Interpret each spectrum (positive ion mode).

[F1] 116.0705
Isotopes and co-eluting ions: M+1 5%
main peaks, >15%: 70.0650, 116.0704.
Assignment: Losses from the precursor: CH2O2 to 70.0650. Tentatively Proline, O=C(O)C1CCCN1 or a related isomer (C5H9NO2, [M+H]+). Class: Carboxylic acids and derivatives. Confidence 0.66. tR 0.6 min. CE 50.
Candidates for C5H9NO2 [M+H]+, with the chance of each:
  0.45 Proline, O=C(O)C1CCCN1
  0.55 something else

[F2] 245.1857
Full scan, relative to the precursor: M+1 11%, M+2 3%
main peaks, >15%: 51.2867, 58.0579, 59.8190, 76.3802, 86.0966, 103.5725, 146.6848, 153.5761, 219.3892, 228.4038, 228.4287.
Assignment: Composition C12H25N2O3+; not identified further. This scan alone may not settle the call. Some main peaks are unassigned, so the spectrum may be mixed. tR 0.6 min. CE 50.

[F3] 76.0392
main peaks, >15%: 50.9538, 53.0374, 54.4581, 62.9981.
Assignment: Tentative composition C2H6NO2+. This scan alone may not settle the call. Some main peaks are unassigned, so the spectrum may be mixed. tR 0.6 min. CE 50.

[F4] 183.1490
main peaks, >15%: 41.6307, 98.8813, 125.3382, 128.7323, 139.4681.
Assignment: Tentative composition C10H19N2O+. This scan alone may not settle the call. Some main peaks are unassigned, so the spectrum may be mixed. The spectrum may be mixed. tR 0.6 min. CE 50.

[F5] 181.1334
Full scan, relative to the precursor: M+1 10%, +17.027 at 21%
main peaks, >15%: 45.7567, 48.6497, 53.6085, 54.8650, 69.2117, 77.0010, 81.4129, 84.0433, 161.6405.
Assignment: Composition C10H17N2O+; not identified further. This scan alone may not settle the call. Some main peaks are unassigned, so the spectrum may be mixed. tR 0.6 min. CE 50.

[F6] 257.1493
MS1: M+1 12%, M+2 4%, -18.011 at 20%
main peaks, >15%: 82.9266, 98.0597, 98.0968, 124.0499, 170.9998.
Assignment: Tentative composition C12H21N2O4+. This scan alone may not settle the call. Confidence 0.88. tR 0.6 min. CE 50.

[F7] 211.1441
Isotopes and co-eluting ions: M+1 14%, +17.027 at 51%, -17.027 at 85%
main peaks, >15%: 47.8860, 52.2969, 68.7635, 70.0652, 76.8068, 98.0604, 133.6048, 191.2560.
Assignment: Main product ions: 98.0604 C5H8NO+, 70.0652 C4H8N+. Composition C11H19N2O2+; not identified further. Some main peaks are unassigned, so the spectrum may be mixed. tR 0.6 min. CE 50.

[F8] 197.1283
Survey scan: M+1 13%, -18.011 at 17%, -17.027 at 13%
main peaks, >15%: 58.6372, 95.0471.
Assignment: Composition C10H17N2O2+; not identified further. This scan alone may not settle the call. Some main peaks are unassigned, so the spectrum may be mixed. tR 0.6 min. CE 50.

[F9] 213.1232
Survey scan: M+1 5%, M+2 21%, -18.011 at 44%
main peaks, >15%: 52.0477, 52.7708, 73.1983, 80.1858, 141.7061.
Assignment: Composition C10H17N2O3+; not identified further. This scan alone may not settle the call. Some main peaks are unassigned, so the spectrum may be mixed. tR 0.7 min. CE 50.

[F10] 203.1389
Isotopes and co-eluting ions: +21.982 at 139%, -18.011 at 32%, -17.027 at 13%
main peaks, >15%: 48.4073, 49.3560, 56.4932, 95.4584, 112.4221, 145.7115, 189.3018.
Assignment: Composition C9H19N2O3+; not identified further. This scan alone may not settle the call. Some main peaks are unassigned, so the spectrum may be mixed. tR 0.6 min. CE 50.

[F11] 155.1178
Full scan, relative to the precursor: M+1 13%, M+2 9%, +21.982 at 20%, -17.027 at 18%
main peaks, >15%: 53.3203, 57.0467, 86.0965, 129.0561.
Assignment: Tentative composition C8H15N2O+. Some main peaks are unassigned, so the spectrum may be mixed. tR 0.6 min. CE 50.

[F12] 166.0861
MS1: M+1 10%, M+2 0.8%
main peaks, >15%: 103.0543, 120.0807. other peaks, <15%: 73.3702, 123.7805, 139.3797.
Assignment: Losses from the precursor: CH2O2 to 120.0807. C9H12NO2+; most likely C9H11NO2 as [M+H]+. No structure assigned. This scan alone may not settle the call. Confidence 0.84. tR 0.7 min. CE 50.
Candidates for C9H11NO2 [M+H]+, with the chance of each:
  0.36 Phenylalanine, NC(Cc1ccccc1)C(=O)O
  0.64 something else

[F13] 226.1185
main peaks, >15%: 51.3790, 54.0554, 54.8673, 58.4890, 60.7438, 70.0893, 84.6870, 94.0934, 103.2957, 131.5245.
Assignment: Tentative composition C10H16N3O3+. This ion alone may not settle the call. Some main peaks are unassigned, so the spectrum may be mixed. The spectrum may be mixed. tR 0.7 min. CE 50.

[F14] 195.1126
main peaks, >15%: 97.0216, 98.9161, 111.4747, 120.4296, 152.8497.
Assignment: Composition C10H15N2O2+; not identified further. This scan alone may not settle the call. Some main peaks are unassigned, so the spectrum may be mixed. The spectrum may be mixed. tR 0.6 min. CE 50.

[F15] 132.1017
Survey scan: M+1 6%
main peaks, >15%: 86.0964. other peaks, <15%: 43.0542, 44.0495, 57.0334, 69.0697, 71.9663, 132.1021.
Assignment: Losses from the precursor: CH2O2 to 86.0964. Main product ions: 86.0964 C5H12N+, 69.0697 C5H9+, 57.0334 C3H5O+, 44.0495 C2H6N+. Likely Leucine, CC(C)CC(N)C(=O)O or a close isomer (C6H13NO2, [M+H]+). Class: Carboxylic acids and derivatives. Confidence 0.83. tR 0.7 min. CE 50.
Candidates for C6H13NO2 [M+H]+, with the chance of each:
  0.83 Leucine, CC(C)CC(N)C(=O)O
  0.17 something else

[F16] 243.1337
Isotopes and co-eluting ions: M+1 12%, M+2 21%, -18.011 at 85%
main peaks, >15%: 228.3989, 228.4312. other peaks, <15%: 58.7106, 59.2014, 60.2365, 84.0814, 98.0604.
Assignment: Assigned ions: 98.0604 C5H8NO+, 84.0814 C5H10N+. Composition C11H19N2O4+; not identified further. Some main peaks are unassigned, so the spectrum may be mixed. tR 0.7 min. CE 50.

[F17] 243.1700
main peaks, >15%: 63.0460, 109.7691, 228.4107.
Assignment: Composition C12H23N2O3+; not identified further. This scan alone may not settle the call. Some main peaks are unassigned, so the spectrum may be mixed. The spectrum may be mixed. tR 0.6 min. CE 50.

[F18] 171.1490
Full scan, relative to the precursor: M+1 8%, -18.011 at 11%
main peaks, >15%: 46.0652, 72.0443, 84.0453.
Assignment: Fragment formulas: 72.0443 C3H6NO+, 46.0652 C2H8N+. C9H19N2O+; most likely C9H18N2O as [M+H]+. No structure assigned. Class: Organic carbonic acids and derivatives. Confidence 0.81. tR 0.6 min. CE 50.

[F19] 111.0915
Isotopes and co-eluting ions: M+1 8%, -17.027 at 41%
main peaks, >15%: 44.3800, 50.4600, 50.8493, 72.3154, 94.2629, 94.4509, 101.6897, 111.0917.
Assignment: Composition C6H11N2+; not identified further. This scan alone may not settle the call. Some main peaks are unassigned, so the spectrum may be mixed. tR 0.6 min. CE 50.

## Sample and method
Instrument: Thermo Orbitrap Exploris 240
Sample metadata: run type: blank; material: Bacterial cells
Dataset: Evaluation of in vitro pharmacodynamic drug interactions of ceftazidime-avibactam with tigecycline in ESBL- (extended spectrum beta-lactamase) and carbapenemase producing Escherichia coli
